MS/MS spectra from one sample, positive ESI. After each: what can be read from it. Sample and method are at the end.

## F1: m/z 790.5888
(89.060, 100) (C4H9O2+)|(133.086, 87) (C6H13O3+)|(117.091, 73) (C6H13O2+)|(175.133, 46) (C9H19O3+)|(591.360, 37) (C26H55O14+)|(115.075, 29) (C6H11O2+)|(233.176, 28) (C12H25O4+)|(177.112, 24) (C8H17O4+)|(87.044, 19) (C4H7O2+)|(291.217, 10) (C15H31O5+)|(99.080, 9) (C6H11O+)|(595.868, 9)|(748.846, 9)|(175.098, 8)
What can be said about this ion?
C39H84NO14+; most likely C39H80O14 as [M+NH4]+. No structure assigned. A better scan would help confirm this. Retention 9.9 min.
Structure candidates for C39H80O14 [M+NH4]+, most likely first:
CCCCCCCCCCCCCOCCOCCOCCOCCOCCOCCOCCOCCOCCOCCOCCOCCOCCO: 0.19
not listed: 0.81

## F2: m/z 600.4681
(89.060, 100) (C4H9O2+)|(133.086, 63) (C6H13O3+)|(415.257, 31)|(177.112, 13) (C8H17O4+)|(87.044, 6) (C4H7O2+)|(371.229, 6) (C16H35O9+)|(283.176, 4) (C12H27O7+)
What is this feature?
Likely Polidocanol, CCCCCCCCCCCCOCCOCCOCCOCCOCCOCCOCCOCCOCCO or a close isomer (C30H62O10, [M+NH4]+). Likely class: Organooxygen compounds. Retention 9.9 min.
Structure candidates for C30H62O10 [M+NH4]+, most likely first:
Polidocanol, CCCCCCCCCCCCOCCOCCOCCOCCOCCOCCOCCOCCOCCO: 0.86
not listed: 0.14

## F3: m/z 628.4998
(89.060, 100) (C4H9O2+)|(133.086, 61) (C6H13O3+)|(415.256, 31)|(325.275, 31) (C20H37O3+)|(197.190, 14) (C13H25O+)|(177.113, 12) (C8H17O4+)|(87.044, 7) (C4H7O2+)|(188.092, 7) (C8H14NO4+)
Identity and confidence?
Tentatively CCCCCCCCCCCCCCOCCOCCOCCOCCOCCOCCOCCOCCOCCO or a related isomer (C32H66O10, [M+NH4]+). Likely class: Organooxygen compounds. Retention 9.9 min.
Structure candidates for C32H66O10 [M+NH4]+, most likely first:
CCCCCCCCCCCCCCOCCOCCOCCOCCOCCOCCOCCOCCOCCO: 0.62
not listed: 0.38

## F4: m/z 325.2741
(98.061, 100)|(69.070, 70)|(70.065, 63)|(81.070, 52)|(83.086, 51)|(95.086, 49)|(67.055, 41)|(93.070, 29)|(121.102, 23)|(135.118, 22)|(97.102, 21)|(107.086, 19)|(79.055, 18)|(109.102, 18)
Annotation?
By mass alone: 109.102 C8H13+, 107.086 C8H11+, 98.061 C5H8NO+, 97.102 C7H13+, 95.086 C7H11+, 93.070 C7H9+, 83.086 C6H11+, 81.070 C6H9+, 79.055 C6H7+, 70.065 C4H8N+, 69.070 C5H9+, 67.055 C5H7+. Often a marker: 70.065 (proline immonium); isomers are possible. No confident formula. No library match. Retention 10.0 min.

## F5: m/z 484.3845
(89.060, 100) (C4H9O2+)|(133.086, 54) (C6H13O3+)|(85.101, 23) (C6H13+)|(71.085, 22) (C5H11+)|(327.203, 12) (C14H31O8+)|(177.113, 12) (C8H17O4+)|(467.360, 7)|(83.085, 6) (C6H11+)|(117.091, 6) (C6H13O2+)|(87.044, 5) (C4H7O2+)|(283.176, 5)
Which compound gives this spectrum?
Tentatively CCCCCCCCCCOCCOCCOCCOCCOCCOCCOCCO or a related isomer (C24H50O8, [M+NH4]+). Retention 10.0 min.
Structure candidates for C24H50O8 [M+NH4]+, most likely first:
CCCCCCCCCCOCCOCCOCCOCCOCCOCCOCCO: 0.67
not listed: 0.33

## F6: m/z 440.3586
(89.060, 100) (C4H9O2+)|(133.086, 47) (C6H13O3+)|(71.085, 23) (C5H11+)|(85.101, 23) (C6H13+)|(283.176, 18)|(177.113, 12) (C8H17O4+)|(423.334, 9)|(83.085, 6) (C6H11+)
What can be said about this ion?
Tentatively CCCCCCCCCCOCCOCCOCCOCCOCCOCCO or a related isomer (C22H46O7, [M+NH4]+). Likely class: Organooxygen compounds. Retention 10.0 min.
Structure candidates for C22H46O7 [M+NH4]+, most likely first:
CCCCCCCCCCOCCOCCOCCOCCOCCOCCO: 0.64
CC(C)CCCCCCCOCCOCCOCCOCCOCCOCCO: 0.06
not listed: 0.30

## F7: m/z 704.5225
(563.514, 100) (C33H72O4P+)|(89.061, 18)|(95.087, 15)|(81.071, 12)|(133.088, 10)|(83.087, 7)|(109.103, 7)|(121.103, 4)|(97.103, 4)|(294.285, 4)
Which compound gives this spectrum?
C38H75NO8P+; most likely C38H74NO8P as [M+H]+. No structure assigned. Likely class: Glycerophospholipids. Retention 10.0 min.
Structure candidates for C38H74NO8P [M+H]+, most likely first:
CCCCCCCCCCCCCCCC(=O)OCC(COP(=O)(O)OCCN)OC(=O)CCCCCCCC1CC1CCCCCC: 0.11
CCCCCCCCCCCCCCCC(=O)OC(COC(=O)CCCCCCCC1CC1CCCCCC)COP(=O)(O)OCCN: 0.05
not listed: 0.84

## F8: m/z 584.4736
(89.059, 100) (C4H9O2+)|(133.085, 60) (C6H13O3+)|(371.228, 41) (C16H35O9+)|(197.190, 14) (C13H25O+)|(177.112, 14) (C8H17O4+)|(87.044, 7) (C4H7O2+)|(327.201, 4) (C14H31O8+)
Identity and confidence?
Tentatively CCCCCCCCCCCCCCOCCOCCOCCOCCOCCOCCOCCOCCO or a related isomer (C30H62O9, [M+NH4]+). Retention 10.0 min.
Structure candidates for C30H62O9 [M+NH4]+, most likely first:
CCCCCCCCCCCCCCOCCOCCOCCOCCOCCOCCOCCOCCO: 0.58
not listed: 0.42

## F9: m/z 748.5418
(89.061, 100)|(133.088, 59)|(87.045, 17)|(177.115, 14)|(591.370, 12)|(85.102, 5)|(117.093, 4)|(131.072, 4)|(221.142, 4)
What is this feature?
Best ion formula, uncertain: C36H78NO14+. Retention 10.0 min.

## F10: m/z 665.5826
(115.086, 100) (C5H11N2O+)|(524.475, 37)|(351.300, 36) (C21H39N2O2+)|(369.311, 24) (C21H41N2O3+)|(665.583, 17) (precursor)|(352.284, 11) (C21H38NO3+)|(116.070, 10) (C5H10NO2+)|(333.290, 8) (C21H37N2O+)|(95.085, 8) (C7H11+)|(81.069, 5) (C6H9+)|(387.323, 4) (C21H43N2O4+)
Annotation?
Tentatively CCCCCCCCCC=CCCCCCCCC(=O)OC(CCCCCCCC)CCCCCCC(=O)NC(CCCN)C(=O)O or a related isomer (C40H76N2O5, [M+H]+). Retention 10.0 min.
Structure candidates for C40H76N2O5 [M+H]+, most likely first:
CCCCCCCCCCCCCC(CC(=O)NC(CCCN)C(=O)O)OC(=O)CCCCCCCCCC1CC1CCCCCC: 0.28
CCCCCCCCCC=CCCCCCCCC(=O)OC(CCCCCCCC)CCCCCCC(=O)NC(CCCN)C(=O)O: 0.15
not listed: 0.57

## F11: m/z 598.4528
(157.122, 100) (C9H17O2+)|(115.075, 58) (C6H11O2+)|(325.275, 51) (C23H35N+•)|(99.080, 43) (C6H11O+)|(81.070, 22) (C6H9+)|(140.071, 17)|(89.059, 16) (C4H9O2+)|(158.081, 16) (C7H12NO3+)|(97.065, 15) (C6H9O+)|(211.206, 14) (C14H27O+)|(122.060, 13)|(117.091, 12) (C6H13O2+)|(101.096, 9) (C6H13O+)|(133.086, 9) (C6H13O3+)
What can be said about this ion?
Ion formula C30H64NO10+; adduct and structure open. Likely class: Organooxygen compounds. A better scan would help confirm this. Retention 10.1 min.

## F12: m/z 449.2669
(89.060, 100) (C4H9O2+)|(133.086, 51) (C6H13O3+)|(155.011, 38) (C3H8O5P+)|(137.000, 30) (C3H6O4P+)|(313.275, 19) (C19H37O3+)|(73.028, 17) (C3H5O2+)|(71.085, 15) (C5H11+)|(177.113, 14) (C8H17O4+)|(98.984, 13) (H4O4P+)|(85.101, 13) (C6H13+)|(87.044, 12) (C4H7O2+)|(102.067, 8)|(95.085, 7) (C7H11+)|(193.027, 7) (C6H10O5P+)
What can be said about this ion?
Best ion formula, uncertain: C22H42O7P+. Another ion of the same compound would help confirm this. Retention 10.1 min.

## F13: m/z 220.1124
(92.049, 100) (C6H6N+)|(220.112, 43) (precursor)|(128.062, 32) (C10H8+•)|(115.054, 21) (C9H7+)|(142.065, 20) (C10H8N+ (piece *N=C1CC=Cc2ccccc21))|(143.073, 18) (C10H9N+•)|(65.038, 11) (C5H5+)
What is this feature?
[M+H]+ of C16H13N, probably N-phenyl-2H-naphthalen-1-imine, C1=Cc2ccccc2C(=Nc2ccccc2)C1. Likely class: Naphthalenes. Retention 10.1 min.
Structure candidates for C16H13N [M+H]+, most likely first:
N-phenyl-2H-naphthalen-1-imine, C1=Cc2ccccc2C(=Nc2ccccc2)C1: 0.70
N-phenyl-1H-naphthalen-2-imine, C1=Cc2ccccc2CC1=Nc1ccccc1: 0.06
not listed: 0.24

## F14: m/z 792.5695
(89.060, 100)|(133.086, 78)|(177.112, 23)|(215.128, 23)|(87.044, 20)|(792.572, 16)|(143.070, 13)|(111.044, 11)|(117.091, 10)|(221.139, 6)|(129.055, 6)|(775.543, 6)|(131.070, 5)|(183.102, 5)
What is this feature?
By mass alone: 143.070 C7H11O3+, 133.086 C6H13O3+, 129.055 C6H9O3+, 117.091 C6H13O2+, 111.044 C6H7O2+, 89.060 C4H9O2+, 87.044 C4H7O2+. Often a marker: 133.086 (polyethylene glycol unit), 89.060 (polyethylene glycol unit); isomers are possible. No confident formula. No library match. Retention 10.1 min.

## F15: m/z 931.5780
(325.274, 100) (C20H37O3+)|(466.293, 38) (C22H45NO7P+)|(448.282, 21)|(294.279, 7) (C19H36NO+)|(405.241, 5)
Identity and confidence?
Best ion formula, uncertain: C44H89N2O14P2+. Likely class: Glycerophospholipids. Retention 10.1 min.

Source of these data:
Organism or sample type: Burkholderia
Mass spectrometer: Orbitrap ID-X
This injection: medium: M20; extract: methanol pellet extraction; method: Orbitrap ID-X LC-MS/MS
Title: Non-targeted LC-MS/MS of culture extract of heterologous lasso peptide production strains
